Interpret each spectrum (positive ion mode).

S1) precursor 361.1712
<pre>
'129.104','35';
'136.040','42' C7H6NO2+;
'169.102','50';
'185.057','79' C7H9N2O4+ loss of C7H16N2O3;
'197.099','46';
'203.068','100' C7H11N2O5+ loss of C7H14N2O2;
'214.129','63';
'228.050','74' C9H10NO6+ loss of C5H15N3O;
'245.076','64' C9H13N2O6+ loss of C5H12N2O;
'262.104','47' C9H16N3O6+ loss of C5H9NO
</pre>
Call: Tentatively Val-Asn-Glu, CC(C)C(N)C(=O)NC(CC(N)=O)C(=O)NC(CCC(=O)O)C(=O)O or a related isomer (C14H24N4O7, [M+H]+). (p = 0.51). Observed at 74 s.
Possible structures for C14H24N4O7 [M+H]+ (probability): Val-Asn-Glu, CC(C)C(N)C(=O)NC(CC(N)=O)C(=O)NC(CCC(=O)O)C(=O)O, p=0.51; Val-Asp-Gln, CC(C)C(N)C(=O)NC(CC(=O)O)C(=O)NC(CCC(N)=O)C(=O)O, p=0.06; not listed, p=0.43

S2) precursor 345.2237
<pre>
'116.073','21';
'127.089','20';
'130.050','26' C5H8NO3+;
'143.119','100' C7H15N2O+;
'147.077','29' C5H11N2O3+ loss of C9H18N4O;
'158.093','44' C6H12N3O2+ loss of C8H17N3O2;
'175.120','79' C6H15N4O2+ loss of C8H14N2O2;
'187.108','60' C8H15N2O3+ loss of C6H14N4O;
'234.109','20';
'345.225','50' C14H29N6O4+ precursor
</pre>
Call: Tentatively Gly-Ile-Arg, CCC(C)C(NC(=O)CN)C(=O)NC(CCCN=C(N)N)C(=O)O or a related isomer (C14H28N6O4, [M+H]+). Likely class: Polypeptides. (p = 0.50). Observed at 74 s.

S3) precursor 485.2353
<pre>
'127.089','46';
'155.082','56' C7H11N2O2+;
'187.108','100' C8H15N2O3+;
'203.104','24';
'226.156','49' C11H20N3O2+;
'242.148','23' C6H20N5O5+;
'244.129','50' C10H18N3O4+;
'244.166','31' C11H22N3O3+;
'357.176','76' C15H25N4O6+ loss of C5H8N2O2;
'485.241','41' C20H33N6O8+ precursor
</pre>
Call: Tentative composition C20H33N6O8+. The call may need more than this one scan. (p = 0.63). Observed at 76 s.

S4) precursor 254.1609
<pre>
'98.063','8';
'110.073','5';
'125.073','18';
'156.078','4';
'167.118','30' C9H15N2O+ loss of C2H5N3O;
'168.119','4';
'194.130','16' C10H16N3O+ loss of CH4N2O;
'195.113','100' C10H15N2O2+ loss of CH5N3;
'196.117','14';
'254.160','12' C11H20N5O2+ precursor
</pre>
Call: Tentatively Verpacamide A, NC(N)=NCCCC1NC(=O)C2CCCN2C1=O or a related isomer (C11H19N5O2, [M+H]+). Likely class: Carboxylic acids and derivatives. (p = 0.67). Observed at 80 s.
Possible structures for C11H19N5O2 [M+H]+ (probability): Verpacamide A, NC(N)=NCCCC1NC(=O)C2CCCN2C1=O, p=0.67; not listed, p=0.33

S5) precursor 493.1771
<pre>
'140.071','28' C7H10NO2+;
'148.059','15';
'168.065','15' C8H10NO3+;
'185.092','12' C8H13N2O3+;
'199.071','14' C8H11N2O4+;
'203.067','17' C7H11N2O5+;
'203.103','100' C8H15N2O4+;
'231.099','22' C9H15N2O5+;
'245.080','15' C12H11N3O3+•;
'263.091','19' C14H15O5+
</pre>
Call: Likely formula C18H28N4O12 ([M+H]+, ion C18H29N4O12+). Likely class: Polypeptides. (p = 0.89). Observed at 84 s.
Possible structures for C18H28N4O12 [M+H]+ (probability): CC(O)C(N)C(=O)NC(CCC(=O)O)C(=O)NC(CC(=O)O)C(=O)NC(CCC(=O)O)C(=O)O (in silico), p=0.12; not listed, p=0.88

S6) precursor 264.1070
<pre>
'100.041','24';
'110.072','22';
'130.050','28' C5H8NO3+ loss of C5H10O4;
'136.041','37';
'139.052','11';
'168.067','42' C8H10NO3+ loss of C2H8O4;
'185.056','35';
'204.087','100' C8H14NO5+ loss of C2H4O2;
'205.090','16';
'222.098','15' C8H16NO6+ loss of C2H2O
</pre>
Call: Likely formula C10H17NO7 ([M+H]+, ion C10H18NO7+). This scan alone may not settle the call. (p = 0.81). Observed at 84 s.

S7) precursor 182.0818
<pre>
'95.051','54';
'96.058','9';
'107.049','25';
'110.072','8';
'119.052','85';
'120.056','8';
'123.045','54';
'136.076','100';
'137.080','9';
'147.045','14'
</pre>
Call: Precursor loses H2O + NH3 to 147.045, CH2O2 to 136.076, C2H5NO2 to 107.049. By mass alone: 136.076 C8H10NO+. No confident formula. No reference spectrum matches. Observed at 85 s.

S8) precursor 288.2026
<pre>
'110.073','29';
'112.088','24' C5H10N3+ loss of C7H16N2O3;
'129.105','21';
'175.120','100';
'212.127','22';
'228.167','18';
'229.159','18';
'231.128','19';
'271.177','48' C12H23N4O3+ loss of NH3;
'288.203','53' C12H26N5O3+ precursor
</pre>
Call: Likely formula C12H25N5O3 ([M+H]+, ion C12H26N5O3+). Likely class: Carboxylic acids and derivatives. (p = 0.77). Observed at 92 s.

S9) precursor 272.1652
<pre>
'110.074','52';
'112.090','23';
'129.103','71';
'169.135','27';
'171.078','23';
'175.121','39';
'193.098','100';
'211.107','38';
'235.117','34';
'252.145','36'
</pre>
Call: No confident formula. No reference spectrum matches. Observed at 94 s.

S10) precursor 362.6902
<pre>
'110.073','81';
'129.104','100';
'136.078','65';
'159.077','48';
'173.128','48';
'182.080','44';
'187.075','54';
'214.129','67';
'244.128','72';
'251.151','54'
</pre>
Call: By mass alone: 159.077 C6H11N2O3+. No confident formula. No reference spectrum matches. Observed at 96 s.

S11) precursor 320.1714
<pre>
'98.063','7';
'136.077','7' C8H10NO+ loss of C7H12N4O2;
'155.083','6' C7H11N2O2+ loss of C8H11N3O;
'216.102','13' C13H14NO2+ loss of C2H8N4O;
'233.128','38' C13H17N2O2+ loss of C2H5N3O;
'234.132','6';
'261.124','100' C14H17N2O3+ loss of CH5N3;
'262.126','15';
'303.146','6' C15H19N4O3+ loss of NH3;
'320.172','22' C15H22N5O3+ precursor
</pre>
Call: Tentatively N=C(N)NCCCC1NC(=O)C(Cc2ccc(O)cc2)NC1=O or a related isomer (C15H21N5O3, [M+H]+). (p = 0.67). Observed at 103 s.
Possible structures for C15H21N5O3 [M+H]+ (probability): N=C(N)NCCCC1NC(=O)C(Cc2ccc(O)cc2)NC1=O, p=0.67; not listed, p=0.33

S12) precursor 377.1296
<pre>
'102.056','59';
'133.061','44' C4H9N2O3+;
'171.076','12' C7H11N2O3+;
'182.045','37' C8H8NO4+ loss of C5H13N3O5;
'199.073','32' C8H11N2O4+ loss of C5H10N2O5;
'217.082','100' C8H13N2O5+ loss of C5H8N2O4;
'227.065','35';
'228.055','14' C12H8N2O3+•;
'244.093','13' C9H14N3O5+ loss of C4H7NO4;
'245.076','36' C9H13N2O6+ loss of C4H8N2O3
</pre>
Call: Tentatively Asp-Glu-Asn, NC(=O)CC(NC(=O)C(CCC(=O)O)NC(=O)C(N)CC(=O)O)C(=O)O or a related isomer (C13H20N4O9, [M+H]+). (p = 0.63). Observed at 104 s.
Possible structures for C13H20N4O9 [M+H]+ (probability): Asp-Glu-Asn, NC(=O)CC(NC(=O)C(CCC(=O)O)NC(=O)C(N)CC(=O)O)C(=O)O, p=0.63; not listed, p=0.37

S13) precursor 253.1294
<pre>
'98.062','9';
'110.073','23';
'124.114','5';
'125.072','5';
'167.120','17';
'169.134','35' C9H17N2O+ loss of C2N2O2;
'194.128','7' C10H16N3O+ loss of CHNO2;
'195.113','100' C10H15N2O2+ loss of CH2N2O;
'196.116','8';
'197.129','58' C10H17N2O2+ loss of CN2O
</pre>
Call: Tentatively Pro-His, O=C(O)C(Cc1cnc[nH]1)NC(=O)C1CCCN1 or a related isomer (C11H16N4O3, [M+H]+). Likely class: Carboxylic acids and derivatives. (p = 0.51). Observed at 105 s.
Possible structures for C11H16N4O3 [M+H]+ (probability): Pro-His, O=C(O)C(Cc1cnc[nH]1)NC(=O)C1CCCN1, p=0.39; Histidylproline, NC(Cc1c[nH]cn1)C(=O)N1CCCC1C(=O)O, p=0.06; not listed, p=0.55

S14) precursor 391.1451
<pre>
'129.066','21' C5H9N2O2+;
'130.051','22';
'133.062','100';
'148.060','26' C5H10NO4+;
'182.045','38' C8H8NO4+;
'197.104','18' C8H13N4O2+ loss of C6H10O7;
'241.081','45' C10H13N2O5+ loss of C4H10N2O4;
'244.091','31';
'258.108','47' C10H16N3O5+ loss of C4H7NO4;
'259.092','22' C10H15N2O6+ loss of C4H8N2O3
</pre>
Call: Composition C14H23N4O9+; not identified further. (p = 0.98). Observed at 105 s.

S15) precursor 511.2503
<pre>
'127.088','100';
'155.082','98' C7H11N2O2+;
'171.076','15' C7H11N2O3+;
'187.108','94' C8H15N2O3+;
'244.129','20' C10H18N3O4+;
'268.127','30';
'325.150','23' C14H21N4O5+ loss of C8H14N2O3;
'357.176','58' C15H25N4O6+ loss of C7H10N2O2;
'454.229','27' C20H32N5O7+ loss of C2H3NO;
'511.253','34' C22H35N6O8+ precursor
</pre>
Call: Composition C22H35N6O8+; not identified further. Likely class: Polypeptides. (p = 0.98). Observed at 106 s.

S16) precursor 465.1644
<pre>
'127.088','100';
'134.046','43';
'175.090','73' C7H15N2OS+;
'187.109','18' C8H15N2O3+;
'189.088','25' C7H13N2O4+;
'203.084','25' C8H15N2O2S+;
'217.082','32' C8H13N2O5+;
'227.067','26' C9H11N2O5+;
'233.095','18' C9H17N2O3S+;
'245.078','98' C9H13N2O6+
</pre>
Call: Likely formula C17H28N4O9S ([M+H]+, ion C17H29N4O9S+). Likely class: Polypeptides. (p = 0.99). Observed at 108 s.
Possible structures for C17H28N4O9S [M+H]+ (probability): CSCCC(NC(=O)C(C)N)C(=O)NC(CCC(=O)O)C(=O)NC(CC(=O)O)C(=O)O (in silico), p=0.22; not listed, p=0.78

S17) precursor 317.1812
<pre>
'129.105','38';
'130.052','64' C8H6N2+•;
'136.078','12';
'143.119','53' C7H15N2O+ loss of C6H10N2O4;
'147.077','19' C5H11N2O3+ loss of C8H14N2O2;
'199.110','17' C12H13N3+•;
'216.100','19';
'222.124','17' C11H16N3O2+ loss of C2H9NO3;
'233.128','34';
'261.124','100'
</pre>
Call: Likely formula C13H24N4O5 ([M+H]+, ion C13H25N4O5+). (p = 0.76). Observed at 109 s.

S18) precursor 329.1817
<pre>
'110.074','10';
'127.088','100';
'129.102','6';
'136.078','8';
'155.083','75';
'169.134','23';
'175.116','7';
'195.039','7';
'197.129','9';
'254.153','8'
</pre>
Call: Composition C14H25N4O5+; not identified further. Another ion of the same compound would help confirm this. Observed at 110 s.

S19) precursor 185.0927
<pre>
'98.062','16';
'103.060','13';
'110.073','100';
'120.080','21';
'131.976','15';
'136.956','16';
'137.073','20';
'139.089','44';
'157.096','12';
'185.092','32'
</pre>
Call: Composition C8H13N2O3+; not identified further. This scan alone may not settle the call. Observed at 112 s.

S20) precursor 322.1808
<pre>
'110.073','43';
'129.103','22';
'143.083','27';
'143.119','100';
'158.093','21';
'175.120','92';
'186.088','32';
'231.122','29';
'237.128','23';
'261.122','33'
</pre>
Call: By mass alone: 143.119 C7H15N2O+, 129.103 C6H13N2O+. No confident formula. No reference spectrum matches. Observed at 113 s.

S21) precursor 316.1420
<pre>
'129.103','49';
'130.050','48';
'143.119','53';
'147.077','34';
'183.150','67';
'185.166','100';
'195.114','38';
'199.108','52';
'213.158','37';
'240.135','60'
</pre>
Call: By mass alone: 143.119 C7H15N2O+, 130.050 C5H8NO3+, 129.103 C6H13N2O+. Tentative formulas, best first: C13H23N3O4P+ 0.14. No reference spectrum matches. Observed at 113 s.

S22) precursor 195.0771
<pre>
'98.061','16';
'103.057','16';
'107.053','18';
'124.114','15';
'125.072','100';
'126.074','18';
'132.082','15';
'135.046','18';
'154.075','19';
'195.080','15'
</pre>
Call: Composition C9H11N2O3+; not identified further. This scan alone may not settle the call. Observed at 116 s.

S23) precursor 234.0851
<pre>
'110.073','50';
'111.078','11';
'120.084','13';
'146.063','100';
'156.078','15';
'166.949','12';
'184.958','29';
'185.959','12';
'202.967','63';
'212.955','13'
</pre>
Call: Composition C9H13N3NaO3+; not identified further. Another ion of the same compound would help confirm this. Much of the strong signal is not assigned to this ion. Observed at 116 s.

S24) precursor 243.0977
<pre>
'110.072','9';
'120.086','10';
'139.051','16' C6H7N2O2+ loss of C4H8O3;
'141.066','19' C6H9N2O2+ loss of C4H6O3;
'156.081','10';
'197.092','100' C9H13N2O3+ loss of CH2O2;
'198.098','10';
'210.088','10';
'214.122','15';
'225.086','43'
</pre>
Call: Tentative composition C10H15N2O5+. (p = 0.69). Observed at 117 s.

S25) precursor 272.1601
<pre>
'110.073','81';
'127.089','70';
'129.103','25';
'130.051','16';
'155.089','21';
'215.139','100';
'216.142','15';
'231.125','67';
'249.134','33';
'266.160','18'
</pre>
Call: Likely formula C12H21N3O4 ([M+H]+, ion C12H22N3O4+). Much of the strong signal is not assigned to this ion. Observed at 119 s.

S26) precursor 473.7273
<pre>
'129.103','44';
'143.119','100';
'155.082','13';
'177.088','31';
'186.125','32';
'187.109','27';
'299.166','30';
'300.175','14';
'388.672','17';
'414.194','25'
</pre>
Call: By mass alone: 143.119 C7H15N2O+, 129.103 C6H13N2O+. No confident formula. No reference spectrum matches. Observed at 120 s.

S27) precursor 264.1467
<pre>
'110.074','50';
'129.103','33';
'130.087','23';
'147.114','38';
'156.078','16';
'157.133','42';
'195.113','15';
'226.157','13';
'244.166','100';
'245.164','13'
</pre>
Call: By mass alone: 130.087 C6H12NO2+, 129.103 C6H13N2O+. No confident formula. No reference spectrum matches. Observed at 121 s.

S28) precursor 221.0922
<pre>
'110.071','17';
'130.066','100' C9H8N+ loss of C2H5NO3;
'131.067','11';
'132.046','69' C8H6NO+ loss of C3H7NO2;
'136.078','10';
'148.078','8';
'157.078','33';
'158.062','50';
'159.065','9';
'176.069','8'
</pre>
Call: Tentatively Oxindolylalanine, NC(CC1C(=O)Nc2ccccc21)C(=O)O (C11H12N2O3, [M+H]+). This scan alone may not settle the call. (p = 0.51). Observed at 122 s.
Possible structures for C11H12N2O3 [M+H]+ (probability): Oxindolylalanine, NC(CC1C(=O)Nc2ccccc21)C(=O)O, p=0.51; 2-amino-3-(3-hydroxyindol-3-yl)propanoic acid, NC(CC1(O)C=Nc2ccccc21)C(=O)O, p=0.03; not listed, p=0.46

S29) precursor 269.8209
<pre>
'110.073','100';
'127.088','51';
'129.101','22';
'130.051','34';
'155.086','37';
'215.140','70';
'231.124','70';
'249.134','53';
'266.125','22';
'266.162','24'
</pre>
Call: No confident formula. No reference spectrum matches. Observed at 122 s.

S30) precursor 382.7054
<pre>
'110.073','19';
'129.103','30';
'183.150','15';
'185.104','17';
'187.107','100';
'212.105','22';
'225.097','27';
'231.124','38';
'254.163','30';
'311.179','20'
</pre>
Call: By mass alone: 129.103 C6H13N2O+. No confident formula. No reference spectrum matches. Observed at 123 s.

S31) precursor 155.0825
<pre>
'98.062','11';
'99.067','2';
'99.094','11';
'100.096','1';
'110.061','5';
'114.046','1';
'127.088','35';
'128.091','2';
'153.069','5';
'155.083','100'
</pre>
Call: Precursor loses CO to 127.088, CH3NO to 110.061. No confident formula. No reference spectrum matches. Observed at 127 s.

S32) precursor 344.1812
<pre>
'102.056','19';
'116.073','100';
'127.089','31';
'155.082','33' C7H11N2O2+ loss of C8H15NO4;
'181.097','18' C9H13N2O2+ loss of C6H13NO4;
'187.108','63' C8H15N2O3+ loss of C7H11NO3;
'201.124','87' C9H17N2O3+ loss of C6H9NO3;
'227.102','83' C10H15N2O4+ loss of C5H11NO2;
'229.116','19';
'244.130','26' C10H18N3O4+ loss of C5H8O2
</pre>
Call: Tentative composition C15H26N3O6+. (p = 0.87). Observed at 130 s.

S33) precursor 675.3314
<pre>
'157.111','4';
'215.139','3' C10H19N2O3+;
'241.130','10' C10H17N4O3+;
'243.132','3';
'269.125','10';
'528.278','4';
'546.288','9' C22H40N7O9+ loss of C5H7NO3;
'658.302','14' C27H44N7O12+ loss of NH3;
'659.305','4';
'675.330','100' C27H47N8O12+ precursor
</pre>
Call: Likely formula C27H46N8O12 ([M+H]+, ion C27H47N8O12+). (p = 0.86). Observed at 133 s.
Possible structures for C27H46N8O12 [M+H]+ (probability): CC(C)CC(NC(=O)C(CCC(=O)O)NC(=O)C(N)CCCN=C(N)N)C(=O)NC(CCC(=O)O)C(=O)NC(CCC(=O)O)C(=O)O, p=0.16; CCC(C)C(NC(=O)C(CCC(=O)O)NC(=O)C(N)CCCNC(=N)N)C(=O)NC(CCC(=O)O)C(=O)NC(CCC(=O)O)C(=O)O (in silico), p=0.05; not listed, p=0.79

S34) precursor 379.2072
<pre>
'112.089','11';
'155.085','7' C12H11+;
'166.059','6';
'169.109','26' C7H13N4O+;
'197.102','9';
'215.112','42';
'232.141','41' C8H18N5O3+ loss of C9H9NO;
'362.181','26' C17H24N5O4+ loss of NH3;
'363.187','9';
'379.207','100' C17H27N6O4+ precursor
</pre>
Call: Composition C17H27N6O4+; not identified further. Likely class: Polypeptides. (p = 1.00). Observed at 138 s.

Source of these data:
Sample origin: Cutibacterium acnes
MS platform: maXis
This injection: setting: anaerobic culture; material: culture supernatant XAD16 extract; medium: BHI liquid medium; method: C18 reversed phase, ESI positive, maXis Q-TOF; strain: KPA171202; treatment: monoculture
Data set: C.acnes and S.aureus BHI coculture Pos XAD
